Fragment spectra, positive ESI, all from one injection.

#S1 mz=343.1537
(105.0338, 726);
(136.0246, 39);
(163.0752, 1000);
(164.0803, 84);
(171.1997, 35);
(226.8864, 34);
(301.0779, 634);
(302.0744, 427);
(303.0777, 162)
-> Tentatively Di(propylene glycol) dibenzoate, CC(COCC(C)OC(=O)c1ccccc1)OC(=O)c1ccccc1 (C20H22O5, [M+H]+). (p = 0.56). It comes off at 2.0 min.
Candidates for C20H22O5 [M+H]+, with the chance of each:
- Di(propylene glycol) dibenzoate, CC(COCC(C)OC(=O)c1ccccc1)OC(=O)c1ccccc1: 0.56
- 2-(2-benzoyloxypropoxy)propyl benzoate, CC(COC(=O)c1ccccc1)OCC(C)OC(=O)c1ccccc1: 0.25
- 3-(3-benzoyloxypropoxy)propyl benzoate, O=C(OCCCOCCCOC(=O)c1ccccc1)c1ccccc1: 0.08
- 3-(2-benzoyloxypropoxy)propyl benzoate, CC(COCCCOC(=O)c1ccccc1)OC(=O)c1ccccc1: 0.06
- not listed: 0.05
Fragment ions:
- 105.0338 C7H5O+
- 163.0752 C10H11O2+ (loss of C10H12O3)

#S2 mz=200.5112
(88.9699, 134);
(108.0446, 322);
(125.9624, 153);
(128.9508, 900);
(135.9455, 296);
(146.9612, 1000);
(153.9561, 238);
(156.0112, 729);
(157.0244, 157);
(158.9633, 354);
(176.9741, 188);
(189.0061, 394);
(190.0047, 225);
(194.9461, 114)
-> Reads as inorganic or metal-containing ion. (p = 0.80). It comes off at 2.5 min.

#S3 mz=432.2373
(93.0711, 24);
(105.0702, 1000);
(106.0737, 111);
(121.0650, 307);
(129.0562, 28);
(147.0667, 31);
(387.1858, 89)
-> Low-mass fragments fit 121.0650 C8H9O+, 105.0702 C8H9+. Formula: undetermined. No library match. It comes off at 4.5 min.

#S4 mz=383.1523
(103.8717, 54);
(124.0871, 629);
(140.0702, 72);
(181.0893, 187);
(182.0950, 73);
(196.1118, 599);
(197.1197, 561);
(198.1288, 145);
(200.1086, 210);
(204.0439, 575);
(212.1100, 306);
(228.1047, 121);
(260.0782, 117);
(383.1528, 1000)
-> Likely formula C20H22N4O2S ([M+H]+, ion C20H23N4O2S+). Likely class: Benzene and substituted derivatives. (p = 0.76). It comes off at 4.9 min.
Fragment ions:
- 124.0871 C6H10N3+
- 140.0702 C7H10NO2+
- 197.1197 C14H15N+•
- 198.1288 C14H16N+ (loss of C6H7N3O2S)
- 212.1100 C11H18NOS+ (loss of C9H5N3O)
- 228.1047 C9H16N4OS+•
- 383.1528 C20H23N4O2S+ precursor

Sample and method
Acquired on: Orbitrap (Q-Exactive)
Preparation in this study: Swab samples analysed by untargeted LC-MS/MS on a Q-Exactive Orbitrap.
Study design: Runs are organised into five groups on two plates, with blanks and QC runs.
Run type: pooled QC
Accession: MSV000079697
